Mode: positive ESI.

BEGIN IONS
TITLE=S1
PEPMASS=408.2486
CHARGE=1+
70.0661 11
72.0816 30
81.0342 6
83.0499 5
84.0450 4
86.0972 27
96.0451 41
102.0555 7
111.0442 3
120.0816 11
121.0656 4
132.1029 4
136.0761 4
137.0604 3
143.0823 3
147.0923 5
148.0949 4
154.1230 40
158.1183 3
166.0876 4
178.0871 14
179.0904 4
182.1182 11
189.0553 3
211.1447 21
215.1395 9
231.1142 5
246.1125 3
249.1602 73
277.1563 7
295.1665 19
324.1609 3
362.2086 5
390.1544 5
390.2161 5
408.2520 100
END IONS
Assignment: Ion C21H34N3O5+, likely [M+H]+ of C21H33N3O5; structure open. (p = 0.81). Observed at 534 s.
Peaks: 408.2520 = C21H34N3O5+ (precursor) | 362.2086 = C19H28N3O4+ (loss of C2H6O) | 295.1665 = C15H23N2O4+ | 277.1563 = C15H21N2O3+ | 249.1602 = C14H21N2O2+ | 231.1142 = C13H15N2O2+ | 215.1395 = C10H19N2O3+ | 211.1447 = C11H19N2O2+ | 189.0553 = C11H9O3+ | 182.1182 = C10H16NO2+ | 178.0871 = C10H12NO2+ | 166.0876 = C9H12NO2+ | 158.1183 = C8H16NO2+ | 154.1230 = C9H16NO+ | 147.0923 = C9H11N2+ | 143.0823 = C6H11N2O2+ | 137.0604 = C8H9O2+ | 136.0761 = C8H10NO+ | 132.1029 = C6H14NO2+ | 121.0656 = C8H9O+ | 120.0816 = C8H10N+ | 111.0442 = C6H7O2+ | 102.0555 = C4H8NO2+ | 96.0451 = C5H6NO+ | 86.0972 = C5H12N+ | 84.0450 = C4H6NO+ | 83.0499 = C5H7O+ | 81.0342 = C5H5O+ | 72.0816 = C4H10N+ | 70.0661 = C4H8N+

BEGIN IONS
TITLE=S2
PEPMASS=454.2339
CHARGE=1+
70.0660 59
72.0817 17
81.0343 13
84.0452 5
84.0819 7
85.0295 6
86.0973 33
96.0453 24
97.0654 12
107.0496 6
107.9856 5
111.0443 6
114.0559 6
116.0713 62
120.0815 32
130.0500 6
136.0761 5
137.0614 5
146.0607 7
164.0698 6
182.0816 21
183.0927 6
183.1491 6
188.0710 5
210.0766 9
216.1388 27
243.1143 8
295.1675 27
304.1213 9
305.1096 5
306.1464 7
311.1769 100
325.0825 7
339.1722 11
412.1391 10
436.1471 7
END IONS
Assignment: Tentative formulas, best first: C25H32N3O5+ (94% of fragment height). If right, neutral C25H31N3O5, [M+H]+. Under C25H32N3O5+: main product ions: 339.1722 C20H23N2O3+, 325.0825 C17H13N2O5+, 311.1769 C19H23N2O2+, 306.1464 C15H20N3O4+, 295.1675 C15H23N2O4+, 243.1143 C14H15N2O2+, 216.1388 C14H18NO+, 210.0766 C10H12NO4+, 188.0710 C11H10NO2+, 183.1491 C10H19N2O+, 183.0927 C12H11N2+, 182.0816 C9H12NO3+, 146.0607 C9H8NO+, 136.0761 C8H10NO+, 130.0500 C5H8NO3+, 120.0815 C8H10N+, 116.0713 C5H10NO2+, 114.0559 C5H8NO2+, 111.0443 C6H7O2+, 107.0496 C7H7O+, 97.0654 C6H9O+, 96.0453 C5H6NO+, 86.0973 C5H12N+, 85.0295 C4H5O2+, 84.0819 C5H10N+, 84.0452 C4H6NO+, 81.0343 C5H5O+, 72.0817 C4H10N+, 70.0660 C4H8N+. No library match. Observed at 535 s.

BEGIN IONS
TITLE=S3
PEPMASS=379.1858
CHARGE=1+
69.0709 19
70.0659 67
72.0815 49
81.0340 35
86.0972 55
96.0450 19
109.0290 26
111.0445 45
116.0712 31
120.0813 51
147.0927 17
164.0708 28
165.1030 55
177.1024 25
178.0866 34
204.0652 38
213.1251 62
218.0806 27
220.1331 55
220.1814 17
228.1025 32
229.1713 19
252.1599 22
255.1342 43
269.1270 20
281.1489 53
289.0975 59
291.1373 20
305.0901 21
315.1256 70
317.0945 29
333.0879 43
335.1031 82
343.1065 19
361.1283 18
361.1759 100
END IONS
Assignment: Best ion formula, uncertain: C19H27N2O6+. (p = 0.72). Observed at 534 s.
Peaks: 305.0901 = C15H15NO6+• | 269.1270 = C13H19NO5+• | 255.1342 = C12H19N2O4+ | 252.1599 = C14H22NO3+ | 229.1713 = C15H21N2+ | 228.1025 = C14H14NO2+ | 213.1251 = C10H17N2O3+ | 178.0866 = C10H12NO2+ | 177.1024 = C10H13N2O+ | 165.1030 = C9H13N2O+ | 164.0708 = C9H10NO2+ | 147.0927 = C9H11N2+ | 120.0813 = C8H10N+ | 116.0712 = C5H10NO2+ | 111.0445 = C6H7O2+ | 109.0290 = C6H5O2+ | 96.0450 = C5H6NO+ | 86.0972 = C5H12N+ | 81.0340 = C5H5O+ | 72.0815 = C4H10N+ | 70.0659 = C4H8N+ | 69.0709 = C5H9+

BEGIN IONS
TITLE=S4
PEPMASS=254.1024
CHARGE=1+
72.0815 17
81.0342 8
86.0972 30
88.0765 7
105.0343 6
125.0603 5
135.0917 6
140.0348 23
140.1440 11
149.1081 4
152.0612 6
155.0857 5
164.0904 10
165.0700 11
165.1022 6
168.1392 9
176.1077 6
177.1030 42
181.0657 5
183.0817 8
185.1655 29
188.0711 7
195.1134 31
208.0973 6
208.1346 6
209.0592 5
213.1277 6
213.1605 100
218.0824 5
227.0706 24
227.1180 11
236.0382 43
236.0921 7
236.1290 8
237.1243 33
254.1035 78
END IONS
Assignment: Best ion formula, uncertain: C12H16NO5+. Another ion of the same compound would help confirm this. Observed at 535 s.

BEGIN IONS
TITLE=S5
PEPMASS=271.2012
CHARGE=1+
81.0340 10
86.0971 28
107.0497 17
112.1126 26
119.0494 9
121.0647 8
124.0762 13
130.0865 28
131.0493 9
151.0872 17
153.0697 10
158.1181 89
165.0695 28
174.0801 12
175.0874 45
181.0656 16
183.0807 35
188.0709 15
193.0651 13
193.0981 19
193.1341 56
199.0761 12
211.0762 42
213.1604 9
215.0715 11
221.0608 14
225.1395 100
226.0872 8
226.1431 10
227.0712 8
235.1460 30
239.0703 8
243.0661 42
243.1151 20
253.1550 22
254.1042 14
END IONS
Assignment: Low-mass fragments fit 158.1181 C8H16NO2+, 124.0762 C7H10NO+, 112.1126 C7H14N+, 86.0971 C5H12N+, 81.0340 C5H5O+. Often a marker: 86.0971 (leucine or isoleucine immonium); isomers are possible. No formula scored well. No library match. Observed at 535 s.

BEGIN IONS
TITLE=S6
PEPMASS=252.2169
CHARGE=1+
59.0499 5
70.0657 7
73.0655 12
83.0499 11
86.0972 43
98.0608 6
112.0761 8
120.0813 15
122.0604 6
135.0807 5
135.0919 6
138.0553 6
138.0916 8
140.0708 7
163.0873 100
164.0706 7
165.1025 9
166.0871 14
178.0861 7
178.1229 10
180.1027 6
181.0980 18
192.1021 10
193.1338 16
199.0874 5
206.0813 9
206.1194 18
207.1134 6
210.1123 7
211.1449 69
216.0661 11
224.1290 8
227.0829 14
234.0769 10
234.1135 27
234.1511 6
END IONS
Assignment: Low-mass fragments fit 135.0919 C8H11N2+. No formula scored well. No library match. Observed at 534 s.

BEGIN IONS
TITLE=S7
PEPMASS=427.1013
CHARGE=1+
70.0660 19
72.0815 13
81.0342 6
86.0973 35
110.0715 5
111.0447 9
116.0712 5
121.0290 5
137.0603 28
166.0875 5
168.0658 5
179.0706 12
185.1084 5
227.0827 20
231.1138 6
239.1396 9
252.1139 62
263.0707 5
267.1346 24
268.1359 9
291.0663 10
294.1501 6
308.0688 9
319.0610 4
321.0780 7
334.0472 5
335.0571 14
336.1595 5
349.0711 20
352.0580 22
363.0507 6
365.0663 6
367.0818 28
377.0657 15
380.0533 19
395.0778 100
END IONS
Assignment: Neutral losses: CH4O to 395.0778, C2H4O2 to 367.0818. Low-mass fragments fit 166.0875 C9H12NO2+, 116.0712 C5H10NO2+, 111.0447 C6H7O2+, 86.0973 C5H12N+, 81.0342 C5H5O+, 72.0815 C4H10N+, 70.0660 C4H8N+. Often a marker: 86.0973 (leucine or isoleucine immonium), 70.0660 (proline immonium); isomers are possible. Tentative formulas, best first: C16H20N4O8P+ (97% of fragment height). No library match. Observed at 534 s.

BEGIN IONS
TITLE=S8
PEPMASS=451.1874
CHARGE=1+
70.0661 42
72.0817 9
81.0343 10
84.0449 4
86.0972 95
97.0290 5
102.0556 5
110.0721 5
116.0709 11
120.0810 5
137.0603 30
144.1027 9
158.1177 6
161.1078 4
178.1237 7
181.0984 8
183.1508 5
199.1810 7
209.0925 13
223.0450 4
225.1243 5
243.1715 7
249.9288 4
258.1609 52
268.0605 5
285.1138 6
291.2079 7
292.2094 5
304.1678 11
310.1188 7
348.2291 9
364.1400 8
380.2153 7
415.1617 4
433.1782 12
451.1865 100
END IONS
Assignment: Neutral losses: H2O to 433.1782. Low-mass fragments fit 144.1027 C7H14NO2+, 120.0810 C8H10N+, 116.0709 C5H10NO2+, 110.0721 C5H8N3+, 97.0290 C5H5O2+, 86.0972 C5H12N+, 81.0343 C5H5O+, 72.0817 C4H10N+, 70.0661 C4H8N+. Often a marker: 86.0972 (leucine or isoleucine immonium), 70.0661 (proline immonium); isomers are possible. No formula scored well. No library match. Observed at 535 s.

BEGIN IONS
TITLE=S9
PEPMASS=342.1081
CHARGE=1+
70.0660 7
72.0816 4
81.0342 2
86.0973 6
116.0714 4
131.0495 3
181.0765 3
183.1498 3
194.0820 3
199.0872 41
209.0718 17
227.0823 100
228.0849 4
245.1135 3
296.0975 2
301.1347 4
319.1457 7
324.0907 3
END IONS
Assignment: Tentative formulas, best first: C15H18F2N3O2S+ (79% of fragment height); C17H16N3O5+ (69% of fragment height). If right, neutral C15H17F2N3O2S, [M+H]+. Under C15H18F2N3O2S+: assigned ions: 227.0823 C13H11N2O2+, 209.0718 C13H9N2O+, 199.0872 C12H11N2O+, 86.0973 C5H12N+, 72.0816 C4H10N+, 70.0660 C4H8N+. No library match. Observed at 535 s.

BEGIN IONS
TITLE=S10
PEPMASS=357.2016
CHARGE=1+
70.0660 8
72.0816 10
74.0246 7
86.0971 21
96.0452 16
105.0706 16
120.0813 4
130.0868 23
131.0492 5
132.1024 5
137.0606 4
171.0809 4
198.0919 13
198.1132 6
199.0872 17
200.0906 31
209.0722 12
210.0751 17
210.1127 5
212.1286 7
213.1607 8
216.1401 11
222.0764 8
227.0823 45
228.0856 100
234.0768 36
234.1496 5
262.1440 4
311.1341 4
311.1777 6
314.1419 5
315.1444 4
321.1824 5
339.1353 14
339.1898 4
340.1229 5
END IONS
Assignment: Low-mass fragments fit 130.0868 C6H12NO2+, 105.0706 C8H9+, 96.0452 C5H6NO+, 86.0971 C5H12N+, 74.0246 C2H4NO2+, 72.0816 C4H10N+, 70.0660 C4H8N+. Often a marker: 86.0971 (leucine or isoleucine immonium); isomers are possible. No formula scored well. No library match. Observed at 534 s.

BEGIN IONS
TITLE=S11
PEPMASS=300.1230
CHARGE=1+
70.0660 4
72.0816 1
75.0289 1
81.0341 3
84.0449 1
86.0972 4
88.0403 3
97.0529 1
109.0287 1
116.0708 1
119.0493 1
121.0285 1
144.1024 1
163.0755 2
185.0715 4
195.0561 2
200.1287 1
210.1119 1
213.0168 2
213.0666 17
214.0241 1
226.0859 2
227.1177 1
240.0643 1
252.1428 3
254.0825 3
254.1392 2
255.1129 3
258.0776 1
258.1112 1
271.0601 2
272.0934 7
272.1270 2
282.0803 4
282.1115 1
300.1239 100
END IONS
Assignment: Neutral losses: C2H4 to 272.0934, C2H6O to 254.0825. Low-mass fragments fit 144.1024 C7H14NO2+, 116.0708 C5H10NO2+, 109.0287 C6H5O2+, 88.0403 C3H6NO2+, 86.0972 C5H12N+, 84.0449 C4H6NO+, 81.0341 C5H5O+, 72.0816 C4H10N+, 70.0660 C4H8N+. Often a marker: 86.0972 (leucine or isoleucine immonium), 70.0660 (proline immonium); isomers are possible. No formula scored well. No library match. Observed at 534 s.

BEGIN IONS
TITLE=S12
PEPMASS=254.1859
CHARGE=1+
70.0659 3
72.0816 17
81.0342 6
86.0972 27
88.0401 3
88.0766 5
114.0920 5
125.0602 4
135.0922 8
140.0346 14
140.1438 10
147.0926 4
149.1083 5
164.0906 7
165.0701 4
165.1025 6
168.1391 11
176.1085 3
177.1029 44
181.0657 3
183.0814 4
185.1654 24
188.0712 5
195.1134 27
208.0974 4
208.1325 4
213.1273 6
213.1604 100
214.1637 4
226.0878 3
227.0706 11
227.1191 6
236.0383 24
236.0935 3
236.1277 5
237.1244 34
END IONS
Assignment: Best ion formula, uncertain: C13H24N3O2+. (p = 0.55). Observed at 535 s.
Peaks: 213.1604 = C11H21N2O2+ (loss of C2H3N) | 195.1134 = C10H15N2O2+ (loss of C3H9N) | 185.1654 = C10H21N2O+ (loss of C3H3NO) | 177.1029 = C10H13N2O+ (loss of C3H11NO) | 168.1391 = C10H18NO+ (loss of C3H6N2O) | 165.1025 = C9H13N2O+ (loss of C4H11NO) | 149.1083 = C9H13N2+ | 140.1438 = C9H18N+ | 135.0922 = C8H11N2+ | 114.0920 = C6H12NO+ | 88.0766 = C4H10NO+ | 86.0972 = C5H12N+ | 81.0342 = C5H5O+ | 72.0816 = C4H10N+

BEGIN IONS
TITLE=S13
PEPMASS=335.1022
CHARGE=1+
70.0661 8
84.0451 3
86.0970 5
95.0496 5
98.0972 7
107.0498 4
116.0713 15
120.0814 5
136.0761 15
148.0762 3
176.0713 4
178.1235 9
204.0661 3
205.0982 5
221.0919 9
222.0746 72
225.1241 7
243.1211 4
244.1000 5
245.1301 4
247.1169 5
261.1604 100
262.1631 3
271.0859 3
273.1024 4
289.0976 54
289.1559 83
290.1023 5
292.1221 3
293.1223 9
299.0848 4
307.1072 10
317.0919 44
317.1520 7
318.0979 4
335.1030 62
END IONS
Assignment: Best ion formula, uncertain: C19H15N2O4+. This scan alone may not settle the call. Observed at 535 s.

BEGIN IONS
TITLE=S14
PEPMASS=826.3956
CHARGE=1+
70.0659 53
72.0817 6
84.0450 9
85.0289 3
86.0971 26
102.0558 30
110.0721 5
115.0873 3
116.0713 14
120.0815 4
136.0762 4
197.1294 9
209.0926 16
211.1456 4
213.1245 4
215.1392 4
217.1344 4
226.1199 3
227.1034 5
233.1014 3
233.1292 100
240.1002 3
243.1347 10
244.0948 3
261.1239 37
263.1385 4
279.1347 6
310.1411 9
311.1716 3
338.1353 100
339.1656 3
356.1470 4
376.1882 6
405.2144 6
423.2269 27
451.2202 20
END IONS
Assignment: Low-mass fragments fit 116.0713 C5H10NO2+, 110.0721 C5H8N3+, 102.0558 C4H8NO2+, 86.0971 C5H12N+, 84.0450 C4H6NO+, 72.0817 C4H10N+, 70.0659 C4H8N+. Often a marker: 86.0971 (leucine or isoleucine immonium), 70.0659 (proline immonium); isomers are possible. No formula scored well. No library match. Observed at 534 s.

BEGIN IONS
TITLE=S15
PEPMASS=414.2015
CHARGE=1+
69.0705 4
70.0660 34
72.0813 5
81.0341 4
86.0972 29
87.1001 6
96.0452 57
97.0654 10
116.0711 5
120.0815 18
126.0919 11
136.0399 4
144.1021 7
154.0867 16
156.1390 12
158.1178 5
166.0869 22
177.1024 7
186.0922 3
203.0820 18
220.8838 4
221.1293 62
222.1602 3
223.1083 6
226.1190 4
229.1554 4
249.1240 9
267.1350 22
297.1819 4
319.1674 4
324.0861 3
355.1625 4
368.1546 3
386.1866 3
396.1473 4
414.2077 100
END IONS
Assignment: Low-mass fragments fit 156.1390 C9H18NO+, 154.0867 C8H12NO2+, 126.0919 C7H12NO+, 120.0815 C8H10N+, 116.0711 C5H10NO2+, 97.0654 C6H9O+, 96.0452 C5H6NO+, 86.0972 C5H12N+, 81.0341 C5H5O+, 72.0813 C4H10N+, 70.0660 C4H8N+, 69.0705 C5H9+. Often a marker: 120.0815 (phenylalanine immonium), 86.0972 (leucine or isoleucine immonium), 70.0660 (proline immonium); isomers are possible. Tentative formulas, best first: C22H28N3O5+ (97% of fragment height). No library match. Observed at 534 s.

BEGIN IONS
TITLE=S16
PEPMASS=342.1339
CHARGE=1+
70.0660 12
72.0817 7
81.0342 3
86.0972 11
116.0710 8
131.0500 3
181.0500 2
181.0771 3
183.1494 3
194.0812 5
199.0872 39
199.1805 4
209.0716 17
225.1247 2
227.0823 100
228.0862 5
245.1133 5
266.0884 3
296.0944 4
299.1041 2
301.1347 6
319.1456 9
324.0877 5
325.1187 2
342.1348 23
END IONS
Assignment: Low-mass fragments fit 116.0710 C5H10NO2+, 86.0972 C5H12N+, 72.0817 C4H10N+, 70.0660 C4H8N+. No formula scored well. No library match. Observed at 535 s.

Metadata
Source given for the study: cereal vinegar sediment (food)
Instrument: Q Exactive HF-X
Study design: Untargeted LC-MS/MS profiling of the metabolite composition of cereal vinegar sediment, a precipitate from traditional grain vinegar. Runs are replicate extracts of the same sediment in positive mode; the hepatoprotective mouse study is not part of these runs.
Sample: material: cereal vinegar sediment; extract: 80% methanol; method: positive mode, HSS T3, Q Exactive HF-X
Data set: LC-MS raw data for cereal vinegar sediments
Tags: cereal vinegar sediment, LC-MS
